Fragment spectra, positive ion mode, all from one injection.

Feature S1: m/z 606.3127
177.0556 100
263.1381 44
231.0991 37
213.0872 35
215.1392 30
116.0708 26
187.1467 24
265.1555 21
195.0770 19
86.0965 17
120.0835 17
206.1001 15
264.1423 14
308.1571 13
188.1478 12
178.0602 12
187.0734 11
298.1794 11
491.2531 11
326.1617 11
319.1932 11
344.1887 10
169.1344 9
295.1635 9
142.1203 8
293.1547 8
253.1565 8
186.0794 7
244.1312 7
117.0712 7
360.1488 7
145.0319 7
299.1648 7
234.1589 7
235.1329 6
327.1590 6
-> Ion formula probably C29H44N5O9+. This scan alone may not settle the call. tR 229 s.
Peaks: 86.0965 C5H12N+; 116.0708 C5H10NO2+; 169.1344 C9H17N2O+; 187.0734 C10H9N3O+•; 187.1467 C14H19+; 195.0770 C9H11N2O3+; 213.0872 C9H13N2O4+; 215.1392 C10H19N2O3+; 231.0991 C12H13N3O2+•; 234.1589 C13H20N3O+; 235.1329 C14H19O3+; 263.1381 C14H19N2O3+; 265.1555 C14H21N2O3+; 293.1547 C20H21O2+; 298.1794 C19H24NO2+; 299.1648 C19H23O3+; 308.1571 C10H22N5O6+; 326.1617 C17H20N5O2+; 360.1488 C13H22N5O7+
Possible structures for C29H43N5O9 [M+H]+ (probability): CC(C)CC(NC(=O)C(NC(=O)C(N)CCC(=O)O)C(C)O)C(=O)NC(Cc1ccccc1)C(=O)N1CCCC1C(=O)O (in silico): 0.08; CC(C)CC(NC(=O)C(CCC(=O)O)NC(=O)C(NC(=O)C(N)Cc1ccccc1)C(C)O)C(=O)N1CCCC1C(=O)O: 0.03; not listed: 0.89

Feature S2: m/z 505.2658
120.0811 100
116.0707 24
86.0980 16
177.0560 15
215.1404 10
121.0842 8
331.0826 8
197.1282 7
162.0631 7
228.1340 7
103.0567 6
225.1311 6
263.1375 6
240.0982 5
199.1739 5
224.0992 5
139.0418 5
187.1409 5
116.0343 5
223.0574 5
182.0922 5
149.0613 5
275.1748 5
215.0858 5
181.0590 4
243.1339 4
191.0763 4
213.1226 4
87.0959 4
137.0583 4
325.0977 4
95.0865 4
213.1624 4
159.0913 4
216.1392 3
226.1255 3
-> Ion formula probably C25H37N4O7+. tR 249 s.
Peaks: 116.0343 C4H6NO3+; 116.0707 C5H10NO2+; 120.0811 C8H10N+; 177.0560 C13H7N+•; 182.0922 C8H12N3O2+; 191.0763 C5H11N4O4+; 197.1282 C10H17N2O2+; 213.1226 C10H17N2O3+; 215.1404 C13H17N3+•; 228.1340 C10H18N3O3+; 240.0982 C10H14N3O4+; 243.1339 C11H19N2O4+; 263.1375 C14H19N2O3+; 275.1748 C16H23N2O2+; 331.0826 C17H15O7+ (loss of C8H22N4)

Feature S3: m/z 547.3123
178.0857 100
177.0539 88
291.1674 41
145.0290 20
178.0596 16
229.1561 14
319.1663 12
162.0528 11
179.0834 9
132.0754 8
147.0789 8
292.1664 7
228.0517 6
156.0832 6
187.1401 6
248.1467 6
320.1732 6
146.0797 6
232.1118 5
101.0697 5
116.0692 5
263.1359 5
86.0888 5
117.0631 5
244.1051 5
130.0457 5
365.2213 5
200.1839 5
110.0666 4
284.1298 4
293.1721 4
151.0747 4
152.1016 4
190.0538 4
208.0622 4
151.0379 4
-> Ion C28H43N4O7+, likely [M+H]+ of C28H42N4O7; structure open. This scan alone may not settle the call. tR 249 s.
Peaks: 145.0290 C9H5O2+; 151.0747 C9H11O2+; 177.0539 C10H9O3+; 178.0857 C10H12NO2+; 229.1561 C14H19N3+•; 232.1118 C17H14N+; 319.1663 C17H23N2O4+; 365.2213 C23H29N2O2+ (loss of C5H14N2O5)

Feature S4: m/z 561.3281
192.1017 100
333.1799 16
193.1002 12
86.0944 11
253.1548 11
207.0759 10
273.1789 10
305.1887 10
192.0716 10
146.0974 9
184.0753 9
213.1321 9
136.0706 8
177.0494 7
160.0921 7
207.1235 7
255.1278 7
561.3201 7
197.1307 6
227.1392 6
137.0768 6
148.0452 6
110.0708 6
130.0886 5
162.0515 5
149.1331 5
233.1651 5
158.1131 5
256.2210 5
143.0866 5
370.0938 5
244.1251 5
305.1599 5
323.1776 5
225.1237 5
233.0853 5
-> Ion C29H45N4O7+, likely [M+H]+ of C29H44N4O7; structure open. This scan alone may not settle the call. tR 250 s.
Peaks: 110.0708 C5H8N3+; 136.0706 C3H10N3O3+; 149.1331 C11H17+; 162.0515 C4H8N3O4+; 177.0494 C5H9N2O5+; 184.0753 C12H10NO+; 192.1017 C11H14NO2+; 193.1002 C15H13+; 207.0759 C10H11N2O3+; 225.1237 C11H17N2O3+; 227.1392 C11H19N2O3+; 233.1651 C14H21N2O+; 253.1548 C13H21N2O3+; 273.1789 C13H25N2O4+; 305.1887 C22H25O+; 333.1799 C18H25N2O4+

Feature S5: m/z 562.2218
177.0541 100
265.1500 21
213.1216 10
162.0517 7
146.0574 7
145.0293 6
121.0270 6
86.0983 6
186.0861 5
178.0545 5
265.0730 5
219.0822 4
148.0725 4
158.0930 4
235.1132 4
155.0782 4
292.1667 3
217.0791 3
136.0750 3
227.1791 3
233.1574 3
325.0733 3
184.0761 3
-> Ion C27H36N3O8S+, likely [M+H]+ of C27H35N3O8S; structure open. Likely class: Cinnamic acids and derivatives. This scan alone may not settle the call. tR 216 s.
Peaks: 177.0541 C10H9O3+; 186.0861 C7H12N3O3+; 265.0730 C10H17O6S+
Possible structures for C27H35N3O8S [M+H]+ (probability): COc1cc(C=CC(=O)NCCCCNC(=O)CC(SCC(N)C(=O)O)c2ccc(O)c(OC)c2)ccc1O (in silico): 0.12; not listed: 0.88

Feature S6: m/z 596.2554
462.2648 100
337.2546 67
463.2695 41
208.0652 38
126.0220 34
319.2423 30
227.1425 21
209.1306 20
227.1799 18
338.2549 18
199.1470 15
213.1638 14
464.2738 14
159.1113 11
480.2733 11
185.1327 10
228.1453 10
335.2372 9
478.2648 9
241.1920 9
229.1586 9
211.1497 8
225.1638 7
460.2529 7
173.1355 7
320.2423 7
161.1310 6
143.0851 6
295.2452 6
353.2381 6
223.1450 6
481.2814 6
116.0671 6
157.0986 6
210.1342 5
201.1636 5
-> Tentatively 3-Sulfocholyltaurine, CC(CCC(=O)NCCS(=O)(=O)O)C1CCC2C3C(O)CC4CC(OS(=O)(=O)O)CCC4(C)C3CC(O)C12C or a related isomer (C26H45NO10S2, [M+H]+). Likely class: Steroids and steroid derivatives. tR 246 s.
Peaks: 126.0220 C2H8NO3S+; 143.0851 C11H11+; 173.1355 C10H21S+; 185.1327 C14H17+; 199.1470 C15H19+; 201.1636 C15H21+; 213.1638 C16H21+; 225.1638 C17H21+; 227.1425 C16H19O+; 227.1799 C17H23+; 229.1586 C16H21O+; 295.2452 C19H35S+; 319.2423 C24H31+; 335.2372 C24H31O+; 337.2546 C21H37OS+
Possible structures for C26H45NO10S2 [M+H]+ (probability): 3-Sulfocholyltaurine, CC(CCC(=O)NCCS(=O)(=O)O)C1CCC2C3C(O)CC4CC(OS(=O)(=O)O)CCC4(C)C3CC(O)C12C: 0.40; CC(CCC(=O)NCCS(=O)(=O)O)C1CCC2C3C(OS(=O)(=O)O)CC4CC(O)CCC4(C)C3CC(O)C12C: 0.13; CC(CCC(=O)NCCS(=O)(=O)O)C1CCC2C3C(OS(=O)(=O)O)C(O)C4CC(O)CCC4(C)C3CCC12C: 0.06; not listed: 0.41

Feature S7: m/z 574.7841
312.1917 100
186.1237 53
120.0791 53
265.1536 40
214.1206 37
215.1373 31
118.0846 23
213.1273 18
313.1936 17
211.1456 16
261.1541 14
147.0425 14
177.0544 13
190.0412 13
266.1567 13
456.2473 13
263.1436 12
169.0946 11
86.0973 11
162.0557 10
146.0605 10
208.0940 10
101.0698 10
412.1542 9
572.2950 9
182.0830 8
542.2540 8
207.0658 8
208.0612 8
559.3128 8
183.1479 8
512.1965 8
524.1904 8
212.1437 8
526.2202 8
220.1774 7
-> Small ions: 101.0698 C4H9N2O+, 86.0973 C5H12N+. tR 232 s.

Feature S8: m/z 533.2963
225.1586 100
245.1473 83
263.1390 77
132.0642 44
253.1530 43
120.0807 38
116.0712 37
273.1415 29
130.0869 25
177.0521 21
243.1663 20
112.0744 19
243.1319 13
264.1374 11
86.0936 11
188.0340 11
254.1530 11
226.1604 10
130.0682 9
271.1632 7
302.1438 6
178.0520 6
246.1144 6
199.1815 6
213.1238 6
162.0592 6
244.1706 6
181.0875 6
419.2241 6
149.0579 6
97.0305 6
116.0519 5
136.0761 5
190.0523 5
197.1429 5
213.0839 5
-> Ion C27H41N4O7+, likely [M+H]+ of C27H40N4O7; structure open. tR 225 s.
Peaks: 116.0712 C5H10NO2+; 120.0807 C8H10N+; 130.0869 C6H12NO2+; 136.0761 C8H10NO+; 177.0521 C8H7N3O2+•; 188.0340 C10H6NO3+; 199.1815 C11H23N2O+; 213.1238 C10H17N2O3+; 225.1586 C12H21N2O2+; 253.1530 C13H21N2O3+; 254.1530 C17H20NO+; 263.1390 C14H19N2O3+; 264.1374 C18H18NO+; 271.1632 C13H23N2O4+; 273.1415 C7H21N4O7+

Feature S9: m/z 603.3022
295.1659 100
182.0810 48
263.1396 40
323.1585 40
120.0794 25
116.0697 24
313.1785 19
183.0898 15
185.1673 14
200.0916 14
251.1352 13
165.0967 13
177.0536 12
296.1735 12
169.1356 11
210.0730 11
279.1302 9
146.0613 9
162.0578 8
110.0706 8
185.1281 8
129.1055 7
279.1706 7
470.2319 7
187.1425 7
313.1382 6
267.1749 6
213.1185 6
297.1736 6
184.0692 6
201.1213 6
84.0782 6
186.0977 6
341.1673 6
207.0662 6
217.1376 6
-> Ion formula probably C30H43N4O9+. tR 244 s.
Peaks: 110.0706 C5H8N3+; 116.0697 C5H10NO2+; 177.0536 C10H9O3+; 182.0810 C9H12NO3+; 183.0898 C9H13NO3+•; 185.1281 C9H17N2O2+; 200.0916 C9H14NO4+; 213.1185 C5H17N4O5+; 251.1352 C8H19N4O5+; 263.1396 C14H19N2O3+; 267.1749 C19H23O+; 279.1302 C9H19N4O6+; 279.1706 C15H23N2O3+; 295.1659 C15H23N2O4+; 296.1735 C18H22N3O+; 313.1382 C14H21N2O6+; 313.1785 C20H25O3+; 323.1585 C16H23N2O5+; 341.1673 C11H25N4O8+

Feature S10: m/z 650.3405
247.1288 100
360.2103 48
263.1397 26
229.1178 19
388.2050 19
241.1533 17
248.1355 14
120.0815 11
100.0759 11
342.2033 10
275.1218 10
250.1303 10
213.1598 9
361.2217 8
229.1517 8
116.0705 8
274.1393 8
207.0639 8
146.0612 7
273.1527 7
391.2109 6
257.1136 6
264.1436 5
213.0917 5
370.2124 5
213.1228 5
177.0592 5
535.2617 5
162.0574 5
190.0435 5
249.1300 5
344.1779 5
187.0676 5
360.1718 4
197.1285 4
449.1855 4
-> Ion C31H48N5O10+, likely [M+H]+ of C31H47N5O10; structure open. tR 231 s.
Peaks: 100.0759 C5H10NO+; 116.0705 C5H10NO2+; 120.0815 C8H10N+; 197.1285 C10H17N2O2+; 207.0639 C11H11O4+; 213.0917 C14H13O2+; 213.1228 C10H17N2O3+; 213.1598 C11H21N2O2+; 229.1178 C10H17N2O4+; 241.1533 C12H21N2O3+; 247.1288 C10H19N2O5+; 248.1355 C8H18N5O4+; 250.1303 C11H16N5O2+; 257.1136 C11H17N2O5+; 263.1397 C14H19N2O3+; 274.1393 C11H20N3O5+; 344.1779 C10H26N5O8+; 360.1718 C10H26N5O9+; 370.2124 C21H28N3O3+; 391.2109 C22H31O6+; 449.1855 C17H29N4O10+; 535.2617 C27H39N2O9+ (loss of C4H9N3O)

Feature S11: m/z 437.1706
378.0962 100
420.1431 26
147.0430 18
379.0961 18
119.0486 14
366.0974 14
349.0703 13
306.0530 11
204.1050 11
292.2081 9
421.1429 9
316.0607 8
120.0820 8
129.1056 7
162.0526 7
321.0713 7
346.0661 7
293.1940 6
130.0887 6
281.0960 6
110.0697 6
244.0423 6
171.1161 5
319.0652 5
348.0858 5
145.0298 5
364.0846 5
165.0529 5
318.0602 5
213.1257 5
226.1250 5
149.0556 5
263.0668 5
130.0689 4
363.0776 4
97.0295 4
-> Ion formula probably C24H25N2O6+. This spectrum alone may not be enough to confirm it. tR 252 s.
Peaks: 119.0486 C8H7O+; 147.0430 C9H7O2+; 149.0556 C4H9N2O4+; 171.1161 C13H15+; 213.1257 C15H17O+; 263.0668 C12H11N2O5+ (loss of C12H14O); 281.0960 C21H13O+ (loss of C3H12N2O5); 348.0858 C20H14NO5+ (loss of C4H11NO); 349.0703 C20H13O6+ (loss of C4H12N2); 366.0974 C20H16NO6+ (loss of C4H9N); 378.0962 C21H16NO6+ (loss of C3H9N); 420.1431 C24H22NO6+ (loss of NH3)

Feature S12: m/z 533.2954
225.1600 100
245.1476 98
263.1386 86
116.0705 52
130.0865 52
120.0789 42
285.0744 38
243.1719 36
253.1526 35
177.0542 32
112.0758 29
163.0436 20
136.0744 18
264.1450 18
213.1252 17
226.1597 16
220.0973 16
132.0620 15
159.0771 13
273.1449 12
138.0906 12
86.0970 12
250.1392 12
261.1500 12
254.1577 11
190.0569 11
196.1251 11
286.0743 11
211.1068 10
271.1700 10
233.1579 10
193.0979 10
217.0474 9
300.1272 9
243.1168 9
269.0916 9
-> Ion formula probably C27H41N4O7+. tR 228 s.
Peaks: 86.0970 C5H12N+; 112.0758 C6H10NO+; 116.0705 C5H10NO2+; 130.0865 C6H12NO2+; 136.0744 C6H8N4+•; 138.0906 C8H12NO+; 159.0771 C6H11N2O3+; 177.0542 C10H9O3+; 193.0979 C10H13N2O2+; 196.1251 C15H16+•; 211.1068 C10H15N2O3+; 213.1252 C13H15N3+•; 220.0973 C12H14NO3+; 225.1600 C12H21N2O2+; 226.1597 C16H20N+; 243.1719 C15H21N3+•; 245.1476 C11H21N2O4+; 250.1392 C9H20N3O5+; 261.1500 C19H19N+•; 263.1386 C14H19N2O3+; 269.0916 C15H13N2O3+; 271.1700 C18H23O2+; 273.1449 C12H21N2O5+; 285.0744 C16H13O5+; 286.0743 C18H10N2O2+•

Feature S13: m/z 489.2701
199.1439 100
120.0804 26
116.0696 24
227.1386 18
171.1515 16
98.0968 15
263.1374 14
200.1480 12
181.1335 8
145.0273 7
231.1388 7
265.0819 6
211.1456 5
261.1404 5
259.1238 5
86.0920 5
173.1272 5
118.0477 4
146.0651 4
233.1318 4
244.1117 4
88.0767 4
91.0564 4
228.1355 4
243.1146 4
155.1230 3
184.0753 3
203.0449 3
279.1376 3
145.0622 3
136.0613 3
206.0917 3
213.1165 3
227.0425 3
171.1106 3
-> Ion formula probably C25H37N4O6+. tR 217 s.
Peaks: 98.0968 C6H12N+; 116.0696 C5H10NO2+; 120.0804 C8H10N+; 145.0273 C9H5O2+; 173.1272 C8H17N2O2+; 181.1335 C10H17N2O+; 199.1439 C10H19N2O2+; 227.1386 C11H19N2O3+; 231.1388 C15H19O2+; 259.1238 C18H15N2+; 263.1374 C14H19N2O3+; 265.0819 C12H13N2O5+

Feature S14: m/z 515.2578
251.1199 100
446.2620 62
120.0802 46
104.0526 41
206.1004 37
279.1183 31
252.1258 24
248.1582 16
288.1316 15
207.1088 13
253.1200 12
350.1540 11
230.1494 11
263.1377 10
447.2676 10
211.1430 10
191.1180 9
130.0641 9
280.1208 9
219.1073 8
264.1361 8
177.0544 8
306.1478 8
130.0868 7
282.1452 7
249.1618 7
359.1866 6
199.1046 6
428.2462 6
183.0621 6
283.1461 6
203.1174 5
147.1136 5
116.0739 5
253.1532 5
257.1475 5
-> Small ions: 130.0868 C6H12NO2+, 130.0641 C9H8N+, 120.0802 C8H10N+. tR 228 s.

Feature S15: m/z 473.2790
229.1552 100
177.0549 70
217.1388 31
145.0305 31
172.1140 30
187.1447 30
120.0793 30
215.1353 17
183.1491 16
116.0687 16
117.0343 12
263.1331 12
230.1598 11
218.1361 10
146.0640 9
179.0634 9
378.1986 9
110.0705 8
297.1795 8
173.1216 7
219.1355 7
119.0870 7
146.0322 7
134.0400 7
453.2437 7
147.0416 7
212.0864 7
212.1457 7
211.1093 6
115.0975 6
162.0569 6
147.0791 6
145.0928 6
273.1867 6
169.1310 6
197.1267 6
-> Small ions: 110.0705 C5H8N3+. tR 231 s.

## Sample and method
Species: Mus musculus
Mass spectrometer: maXis
Preparation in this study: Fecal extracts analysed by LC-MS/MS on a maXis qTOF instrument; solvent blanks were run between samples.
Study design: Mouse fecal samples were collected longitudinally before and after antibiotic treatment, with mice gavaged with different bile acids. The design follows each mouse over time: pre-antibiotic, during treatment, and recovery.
Material: feces
Treatment: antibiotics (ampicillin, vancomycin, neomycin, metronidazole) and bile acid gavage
Method: maXis qTOF, LC-MS/MS
Title: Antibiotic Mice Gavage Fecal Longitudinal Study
